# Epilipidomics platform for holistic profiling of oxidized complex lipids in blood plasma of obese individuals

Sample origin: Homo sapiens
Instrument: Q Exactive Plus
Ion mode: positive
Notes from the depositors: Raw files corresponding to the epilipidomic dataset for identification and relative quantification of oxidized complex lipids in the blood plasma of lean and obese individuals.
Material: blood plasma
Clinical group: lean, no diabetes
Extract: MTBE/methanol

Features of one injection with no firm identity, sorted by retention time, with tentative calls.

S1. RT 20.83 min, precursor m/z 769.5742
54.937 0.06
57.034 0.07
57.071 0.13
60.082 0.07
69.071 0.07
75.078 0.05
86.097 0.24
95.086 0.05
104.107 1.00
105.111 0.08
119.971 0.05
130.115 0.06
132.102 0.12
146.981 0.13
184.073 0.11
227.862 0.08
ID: Small ions: 132.102 C6H14NO2+, 104.107 C5H14NO+, 86.097 C5H12N+, 69.071 C5H9+. Often a marker: 104.107 (choline); isomers are possible.

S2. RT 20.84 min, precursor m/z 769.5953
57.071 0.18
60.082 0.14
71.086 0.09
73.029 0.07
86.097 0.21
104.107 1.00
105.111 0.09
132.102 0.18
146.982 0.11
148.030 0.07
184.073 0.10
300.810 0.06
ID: Small ions: 104.107 C5H14NO+, 86.097 C5H12N+, 73.029 C3H5O2+, 71.086 C5H11+. Often a marker: 104.107 (choline); isomers are possible.

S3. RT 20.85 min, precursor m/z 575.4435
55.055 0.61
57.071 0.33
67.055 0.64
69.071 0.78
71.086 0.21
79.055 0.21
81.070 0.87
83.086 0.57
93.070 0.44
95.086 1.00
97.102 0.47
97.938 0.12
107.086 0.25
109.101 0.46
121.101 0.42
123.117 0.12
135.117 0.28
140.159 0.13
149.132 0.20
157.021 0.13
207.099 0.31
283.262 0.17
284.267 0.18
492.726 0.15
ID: Small ions: 123.117 C9H15+, 109.101 C8H13+, 107.086 C8H11+, 97.102 C7H13+, 95.086 C7H11+, 93.070 C7H9+, 83.086 C6H11+, 81.070 C6H9+, 79.055 C6H7+, 71.086 C5H11+, 69.071 C5H9+, 67.055 C5H7+.

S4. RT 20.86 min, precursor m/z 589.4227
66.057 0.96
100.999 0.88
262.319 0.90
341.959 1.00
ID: Best ion formula, uncertain: C32H62O7P+. A better scan would help confirm this.

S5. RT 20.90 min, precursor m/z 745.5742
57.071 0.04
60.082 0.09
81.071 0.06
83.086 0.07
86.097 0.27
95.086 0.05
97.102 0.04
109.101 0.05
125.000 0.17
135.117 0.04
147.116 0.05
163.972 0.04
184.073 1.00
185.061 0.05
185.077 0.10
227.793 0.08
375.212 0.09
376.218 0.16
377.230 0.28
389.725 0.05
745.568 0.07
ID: Small ions: 109.101 C8H13+, 95.086 C7H11+, 86.097 C5H12N+, 83.086 C6H11+, 81.071 C6H9+.

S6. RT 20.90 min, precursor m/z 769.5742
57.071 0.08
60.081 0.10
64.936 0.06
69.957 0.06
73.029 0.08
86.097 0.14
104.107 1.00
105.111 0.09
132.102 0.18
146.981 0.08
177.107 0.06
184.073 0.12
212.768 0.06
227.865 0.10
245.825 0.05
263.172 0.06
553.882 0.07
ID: Small ions: 132.102 C6H14NO2+, 104.107 C5H14NO+, 86.097 C5H12N+, 60.081 C3H10N+. Often a marker: 104.107 (choline); isomers are possible.

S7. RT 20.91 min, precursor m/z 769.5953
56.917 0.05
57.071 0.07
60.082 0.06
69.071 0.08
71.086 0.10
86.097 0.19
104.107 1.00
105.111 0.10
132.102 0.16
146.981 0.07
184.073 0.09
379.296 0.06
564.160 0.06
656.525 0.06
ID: Small ions: 104.107 C5H14NO+, 86.097 C5H12N+, 71.086 C5H11+, 69.071 C5H9+. Often a marker: 104.107 (choline); isomers are possible.

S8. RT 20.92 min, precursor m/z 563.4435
57.071 0.04
69.071 0.03
81.071 0.07 <C6H9+>
83.086 0.03
95.086 0.11 <C7H11+>
97.102 0.03
105.070 0.03
109.102 0.07 <C8H13+>
119.086 0.03
121.101 0.03
135.116 0.04 <C10H15+>
147.116 0.06 <C11H15+>
149.132 0.03
161.132 0.05 <C12H17+>
195.099 1.00 <C9H16NaO3+>
563.441 0.15 <C36H60NaO3+ (precursor)>
ID: Best ion formula, uncertain: C36H60NaO3+.
Ranked candidates for C36H60O3 [M+Na]+: CC(C)CCCC(C)C1CCC2C3CC=C4CC(OC(=O)CCCCCCCC=O)CCC4(C)C3CCC12C (34%); CC(=O)CCCCCCC(=O)OC1CCC2(C)C(=CCC3C2CCC2(C)C(C(C)CCCC(C)C)CCC32)C1 (7%); something else (59%)

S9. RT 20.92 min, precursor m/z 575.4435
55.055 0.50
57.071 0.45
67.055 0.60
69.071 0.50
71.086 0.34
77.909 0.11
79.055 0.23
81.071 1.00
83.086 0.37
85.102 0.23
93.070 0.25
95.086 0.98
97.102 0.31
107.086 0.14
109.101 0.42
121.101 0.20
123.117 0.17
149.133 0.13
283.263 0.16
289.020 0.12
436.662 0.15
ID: Tentative formulas, best first: C32H64O6P+ (score 0.54, explains 69%). The first would be C32H63O6P as [M+H]+. Under C32H64O6P+: peaks explained: 283.263 C18H35O2+, 149.133 C11H17+, 123.117 C9H15+, 121.101 C9H13+, 109.101 C8H13+, 107.086 C8H11+, 97.102 C7H13+, 95.086 C7H11+, 93.070 C7H9+, 85.102 C6H13+, 83.086 C6H11+, 81.071 C6H9+, 79.055 C6H7+, 71.086 C5H11+, 69.071 C5H9+, 67.055 C5H7+, 57.071 C4H9+, 55.055 C4H7+.

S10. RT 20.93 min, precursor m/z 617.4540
55.055 0.69 <C4H7+>
57.071 0.44 <C4H9+>
67.055 0.58 <C5H7+>
69.071 1.00 <C5H9+>
81.071 0.26 <C6H9+>
83.086 0.40 <C6H11+>
90.964 0.27
95.086 0.98 <C7H11+>
97.102 0.32 <C7H13+>
109.101 0.27 <C8H13+>
121.102 0.27 <C9H13+>
123.116 0.27
308.057 0.25
ID: Tentatively the lipid PA 31:0 (C34H67O8P, [M+H-H2O]+). A better scan would help confirm this.

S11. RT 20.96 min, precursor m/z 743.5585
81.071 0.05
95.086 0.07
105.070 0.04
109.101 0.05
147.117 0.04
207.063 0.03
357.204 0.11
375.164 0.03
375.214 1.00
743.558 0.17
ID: Small ions: 109.101 C8H13+, 95.086 C7H11+.

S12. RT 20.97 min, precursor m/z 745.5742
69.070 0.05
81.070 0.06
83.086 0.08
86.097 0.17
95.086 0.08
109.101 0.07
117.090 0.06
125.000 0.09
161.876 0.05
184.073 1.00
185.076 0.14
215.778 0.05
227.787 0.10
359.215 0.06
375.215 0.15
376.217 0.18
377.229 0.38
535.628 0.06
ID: Small ions: 109.101 C8H13+, 95.086 C7H11+, 86.097 C5H12N+, 81.070 C6H9+, 69.070 C5H9+.

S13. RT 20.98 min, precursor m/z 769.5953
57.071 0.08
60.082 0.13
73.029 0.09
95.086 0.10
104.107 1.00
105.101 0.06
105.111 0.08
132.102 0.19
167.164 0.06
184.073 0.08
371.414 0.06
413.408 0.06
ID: Small ions: 132.102 C6H14NO2+, 104.107 C5H14NO+, 95.086 C7H11+, 73.029 C3H5O2+. Often a marker: 104.107 (choline); isomers are possible.

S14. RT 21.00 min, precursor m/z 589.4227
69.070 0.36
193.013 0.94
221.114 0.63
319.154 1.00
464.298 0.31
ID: Best ion formula, uncertain: C32H62O7P+. A better scan would help confirm this.

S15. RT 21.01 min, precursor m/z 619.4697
57.071 0.35 <C4H9+>
62.988 0.35
68.929 0.32
69.070 0.37 <C5H9+>
81.070 0.78 <C6H9+>
93.070 0.42 <C7H9+>
95.086 1.00 <C7H11+>
97.855 0.41
107.086 0.53 <C8H11+>
109.101 0.54 <C8H13+>
121.101 0.35 <C9H13+>
ID: Tentatively the lipid PA O-31:1 (C34H67O7P, [M+H]+). A better scan would help confirm this.

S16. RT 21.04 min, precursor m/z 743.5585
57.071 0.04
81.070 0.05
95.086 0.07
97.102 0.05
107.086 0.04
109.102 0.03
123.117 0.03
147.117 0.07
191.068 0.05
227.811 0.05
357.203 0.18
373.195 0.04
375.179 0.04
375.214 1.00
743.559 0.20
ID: Small ions: 95.086 C7H11+, 81.070 C6H9+.

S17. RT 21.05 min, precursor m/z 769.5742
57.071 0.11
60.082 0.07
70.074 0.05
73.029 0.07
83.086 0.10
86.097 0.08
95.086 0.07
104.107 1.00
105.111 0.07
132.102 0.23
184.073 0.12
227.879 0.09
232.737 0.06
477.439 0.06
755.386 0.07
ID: Small ions: 132.102 C6H14NO2+, 104.107 C5H14NO+, 95.086 C7H11+, 86.097 C5H12N+, 83.086 C6H11+, 73.029 C3H5O2+. Often a marker: 104.107 (choline); isomers are possible.

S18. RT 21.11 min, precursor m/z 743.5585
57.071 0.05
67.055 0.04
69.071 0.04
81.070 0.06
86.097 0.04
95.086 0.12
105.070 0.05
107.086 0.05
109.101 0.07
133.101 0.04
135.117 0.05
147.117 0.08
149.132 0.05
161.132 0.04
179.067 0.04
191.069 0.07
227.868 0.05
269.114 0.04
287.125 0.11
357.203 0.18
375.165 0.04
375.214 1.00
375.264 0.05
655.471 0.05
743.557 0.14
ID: Best ion formula, uncertain: C47H76NaO5+.

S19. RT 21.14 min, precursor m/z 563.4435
57.071 0.06 <C4H9+>
67.055 0.03
69.071 0.05 <C5H9+>
71.086 0.03
81.070 0.08 <C6H9+>
83.086 0.04
95.086 0.08 <C7H11+>
107.086 0.03
109.102 0.08 <C8H13+>
121.102 0.04
135.117 0.04 <C10H15+>
147.117 0.06 <C11H15+>
149.133 0.04
161.133 0.04 <C12H17+>
195.099 1.00 <C9H16NaO3+>
563.442 0.16 <C36H60NaO3+ (precursor)>
ID: Best ion formula, uncertain: C36H60NaO3+. Class: Steroids and steroid derivatives.
Ranked candidates for C36H60O3 [M+Na]+: CC(C)CCCC(C)C1CCC2C3CC=C4CC(OC(=O)CCCCCCCC=O)CCC4(C)C3CCC12C (34%); CC(=O)CCCCCCC(=O)OC1CCC2(C)C(=CCC3C2CCC2(C)C(C(C)CCCC(C)C)CCC32)C1 (7%); something else (59%)
